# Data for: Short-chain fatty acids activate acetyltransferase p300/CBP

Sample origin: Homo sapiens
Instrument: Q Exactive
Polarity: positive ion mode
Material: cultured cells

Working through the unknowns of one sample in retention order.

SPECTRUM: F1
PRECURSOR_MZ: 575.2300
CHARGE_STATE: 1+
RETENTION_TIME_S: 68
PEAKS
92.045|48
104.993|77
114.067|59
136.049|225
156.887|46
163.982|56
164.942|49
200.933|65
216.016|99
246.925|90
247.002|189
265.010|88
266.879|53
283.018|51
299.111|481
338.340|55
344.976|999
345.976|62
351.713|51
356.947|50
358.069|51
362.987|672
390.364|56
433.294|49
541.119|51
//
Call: Composition C24H40NaO14+; not identified further. Another ion of the same compound would help confirm this. Some main peaks are unassigned, so the spectrum may be mixed.

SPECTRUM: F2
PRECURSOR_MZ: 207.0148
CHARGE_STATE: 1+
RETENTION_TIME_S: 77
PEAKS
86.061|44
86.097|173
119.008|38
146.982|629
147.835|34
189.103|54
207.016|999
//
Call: Formula: undetermined. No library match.

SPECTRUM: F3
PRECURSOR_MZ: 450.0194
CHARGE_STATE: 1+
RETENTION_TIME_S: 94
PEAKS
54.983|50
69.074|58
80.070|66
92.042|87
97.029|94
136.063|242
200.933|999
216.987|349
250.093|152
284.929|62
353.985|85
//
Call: Tentative composition C10H15N5NaO10P2+.

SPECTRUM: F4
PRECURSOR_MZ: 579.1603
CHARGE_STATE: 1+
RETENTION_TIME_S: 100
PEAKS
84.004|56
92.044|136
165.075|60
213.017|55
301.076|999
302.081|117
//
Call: Tentative composition C36H30NaO2P2+. Another ion of the same compound would help confirm this.

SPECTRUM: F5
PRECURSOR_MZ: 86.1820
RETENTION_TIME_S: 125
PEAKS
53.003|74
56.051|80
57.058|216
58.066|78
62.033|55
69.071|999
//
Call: Formula: undetermined. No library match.

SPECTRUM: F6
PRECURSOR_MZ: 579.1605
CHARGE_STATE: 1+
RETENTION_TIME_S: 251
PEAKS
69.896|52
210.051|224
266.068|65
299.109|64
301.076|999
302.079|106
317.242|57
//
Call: Tentative composition C36H30NaO2P2+. Another ion of the same compound would help confirm this.

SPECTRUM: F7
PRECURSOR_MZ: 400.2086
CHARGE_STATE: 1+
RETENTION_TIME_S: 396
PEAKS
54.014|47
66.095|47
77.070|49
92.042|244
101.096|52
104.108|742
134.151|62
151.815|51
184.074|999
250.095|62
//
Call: Tentatively the lipid LPC 8:0;O (C16H34NO8P, [M+H]+). Confidence 0.59.
Peak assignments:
101.096 C6H13O+
104.108 C5H14NO+
184.074 C5H15NO4P+

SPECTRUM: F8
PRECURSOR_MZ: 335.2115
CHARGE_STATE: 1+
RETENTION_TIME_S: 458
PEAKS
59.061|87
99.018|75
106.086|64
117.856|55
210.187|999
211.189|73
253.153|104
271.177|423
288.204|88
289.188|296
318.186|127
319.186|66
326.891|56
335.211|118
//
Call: Losses from the precursor: NH3 to 318.186. Small ions: 106.086 C4H12NO2+, 59.061 C2H7N2+. Ranked ion formulas (unconfirmed): C14H31N4O3S+ (51% of fragment height). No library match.

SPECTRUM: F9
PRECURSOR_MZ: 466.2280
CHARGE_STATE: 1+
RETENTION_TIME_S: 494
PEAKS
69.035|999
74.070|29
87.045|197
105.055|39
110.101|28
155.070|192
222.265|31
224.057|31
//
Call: Tentatively CC(O)CC(=O)OC(C)CC(=O)OC(C)CC(=O)OC(C)CC(=O)OC(C)CC(=O)O (C20H32O11, [M+NH4]+). Likely class: Carboxylic acids and derivatives. Confidence 0.65.
Peak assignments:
69.035 C4H5O+
87.045 C4H7O2+
155.070 C8H11O3+
Ranked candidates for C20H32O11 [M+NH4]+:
CC(O)CC(=O)OC(C)CC(=O)OC(C)CC(=O)OC(C)CC(=O)OC(C)CC(=O)O 65%
something else 35%

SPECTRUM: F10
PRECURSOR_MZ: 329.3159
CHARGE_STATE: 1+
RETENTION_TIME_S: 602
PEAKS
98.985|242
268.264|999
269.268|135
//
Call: Ranked ion formulas (unconfirmed): C19H41N2O2+ (38% of fragment height). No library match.

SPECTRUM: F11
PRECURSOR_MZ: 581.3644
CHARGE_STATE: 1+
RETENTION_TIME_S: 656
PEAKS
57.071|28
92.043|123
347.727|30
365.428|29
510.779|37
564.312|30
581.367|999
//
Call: Composition C30H54NaO9+; not identified further. Another ion of the same compound would help confirm this.

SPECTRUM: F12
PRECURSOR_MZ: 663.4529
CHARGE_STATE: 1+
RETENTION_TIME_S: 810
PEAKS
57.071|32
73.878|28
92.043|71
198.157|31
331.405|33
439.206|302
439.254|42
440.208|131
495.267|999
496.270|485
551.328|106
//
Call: [M+H]+ of C42H63O4P, probably Tris(2,4-di-tert-butylphenyl)phosphate, CC(C)(C)c1ccc(OP(=O)(Oc2ccc(C(C)(C)C)cc2C(C)(C)C)Oc2ccc(C(C)(C)C)cc2C(C)(C)C)c(C(C)(C)C)c1. Likely class: Organic phosphoric acids and derivatives. Confidence 0.80.
Peak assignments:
439.206 C26H32O4P+
495.267 C30H40O4P+
551.328 C34H48O4P+
Ranked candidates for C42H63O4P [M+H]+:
Tris(2,4-di-tert-butylphenyl)phosphate, CC(C)(C)c1ccc(OP(=O)(Oc2ccc(C(C)(C)C)cc2C(C)(C)C)Oc2ccc(C(C)(C)C)cc2C(C)(C)C)c(C(C)(C)C)c1 80%
something else 20%
